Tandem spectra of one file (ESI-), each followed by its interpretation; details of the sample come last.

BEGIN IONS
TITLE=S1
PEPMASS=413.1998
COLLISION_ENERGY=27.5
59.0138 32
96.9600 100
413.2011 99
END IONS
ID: C21H33O6S-; most likely C21H34O6S as [M-H]-. No structure assigned. Class: Steroids and steroid derivatives.
Possible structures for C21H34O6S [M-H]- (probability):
  CC(O)C1(O)CCC2C3CC=C4CC(OS(=O)(=O)O)CCC4(C)C3CCC21C: 11%
  N-Palmitoyl Arginine, CC12CCC3C(CCC4CCCCC43C)C1CCC2=CC(O)(O)OS(=O)(=O)O: 6%
  other: 83%
Fragment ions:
  59.0138: C2H3O2-
  96.9600: HO4S-
  413.2011: C21H33O6S- precursor

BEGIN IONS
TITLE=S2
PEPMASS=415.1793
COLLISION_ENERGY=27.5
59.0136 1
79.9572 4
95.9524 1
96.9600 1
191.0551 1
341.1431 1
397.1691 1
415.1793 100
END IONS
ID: Best ion formula, uncertain: C20H31O7S-.
Fragment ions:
  59.0136: C2H3O2-
  96.9600: HO4S-
  341.1431: C17H25O5S-
  397.1691: C20H29O6S-
  415.1793: C20H31O7S- precursor

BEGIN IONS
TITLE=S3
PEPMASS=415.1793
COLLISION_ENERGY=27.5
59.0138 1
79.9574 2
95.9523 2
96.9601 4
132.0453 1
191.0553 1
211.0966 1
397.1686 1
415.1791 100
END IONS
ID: Best ion formula, uncertain: C20H31O7S-.
Fragment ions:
  59.0138: C2H3O2-
  96.9601: HO4S-
  397.1686: C20H29O6S-
  415.1791: C20H31O7S- precursor

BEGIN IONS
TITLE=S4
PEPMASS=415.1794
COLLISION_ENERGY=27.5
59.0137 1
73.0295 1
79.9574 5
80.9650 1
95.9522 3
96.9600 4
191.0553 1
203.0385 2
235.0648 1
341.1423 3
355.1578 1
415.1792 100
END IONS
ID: Best ion formula, uncertain: C20H31O7S-.
Fragment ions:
  59.0137: C2H3O2-
  73.0295: C3H5O2-
  80.9650: HO3S-
  96.9600: HO4S-
  203.0385: C8H11O4S-
  235.0648: C9H15O5S-
  341.1423: C17H25O5S-
  415.1792: C20H31O7S- precursor

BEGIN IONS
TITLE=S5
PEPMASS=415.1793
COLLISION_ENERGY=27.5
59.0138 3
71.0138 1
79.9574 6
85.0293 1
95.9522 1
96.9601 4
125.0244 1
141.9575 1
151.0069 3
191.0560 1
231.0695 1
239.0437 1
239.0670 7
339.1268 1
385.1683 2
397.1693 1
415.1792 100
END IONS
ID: Precursor loses H2O to 397.1693, CH2O to 385.1683. By mass alone: 125.0244 C6H5O3-, 85.0293 C4H5O2-, 71.0138 C3H3O2-, 59.0138 C2H3O2-.

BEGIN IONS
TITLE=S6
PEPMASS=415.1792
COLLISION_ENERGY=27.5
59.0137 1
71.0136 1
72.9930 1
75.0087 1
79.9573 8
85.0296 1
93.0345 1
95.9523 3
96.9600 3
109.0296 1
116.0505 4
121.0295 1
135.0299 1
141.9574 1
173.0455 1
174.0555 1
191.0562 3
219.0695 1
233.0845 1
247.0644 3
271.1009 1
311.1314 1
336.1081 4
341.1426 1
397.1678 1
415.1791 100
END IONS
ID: By mass alone: 116.0505 C8H6N-, 109.0296 C6H5O2-, 93.0345 C6H5O-, 85.0296 C4H5O2-, 75.0087 C2H3O3-, 72.9930 C2HO3-, 71.0136 C3H3O2-, 59.0137 C2H3O2-.

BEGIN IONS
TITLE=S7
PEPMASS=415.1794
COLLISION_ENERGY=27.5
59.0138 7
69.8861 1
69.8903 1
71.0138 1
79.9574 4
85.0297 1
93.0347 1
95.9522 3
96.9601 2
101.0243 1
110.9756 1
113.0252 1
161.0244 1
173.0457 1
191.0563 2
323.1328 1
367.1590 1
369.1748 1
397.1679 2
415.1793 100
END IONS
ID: Best ion formula, uncertain: C20H31O7S-.
Fragment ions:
  59.0138: C2H3O2-
  71.0138: C3H3O2-
  85.0297: C4H5O2-
  93.0347: C6H5O-
  96.9601: HO4S-
  101.0243: C4H5O3-
  110.9756: CH3O4S-
  113.0252: C5H5O3-
  161.0244: C9H5O3-
  173.0457: C7H9O5-
  191.0563: C7H11O6-
  323.1328: C17H23O4S-
  367.1590: C19H27O5S-
  369.1748: C19H29O5S-
  415.1793: C20H31O7S- precursor

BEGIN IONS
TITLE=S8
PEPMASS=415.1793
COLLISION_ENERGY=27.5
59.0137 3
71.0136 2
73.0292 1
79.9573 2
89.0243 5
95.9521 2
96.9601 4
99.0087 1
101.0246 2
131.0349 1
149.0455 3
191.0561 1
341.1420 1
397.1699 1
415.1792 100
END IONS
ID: Precursor loses H2O to 397.1699. Ranked ion formulas (unconfirmed): C20H31O7S- (score 0.89, explains 96%). Assuming C20H31O7S-: fragments: 397.1699 C20H29O6S-, 191.0561 C7H11O6-, 149.0455 C5H9O5-, 131.0349 C5H7O4-, 101.0246 C4H5O3-, 99.0087 C4H3O3-, 96.9601 HO4S-, 89.0243 C3H5O3-, 73.0292 C3H5O2-, 71.0136 C3H3O2-, 59.0137 C2H3O2-.

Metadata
Species named by the depositors: Coffea arabica
Acquired on: Q Exactive
Project: Reference metabolome of Coffea arabica, several tissues, redundant spectra removed
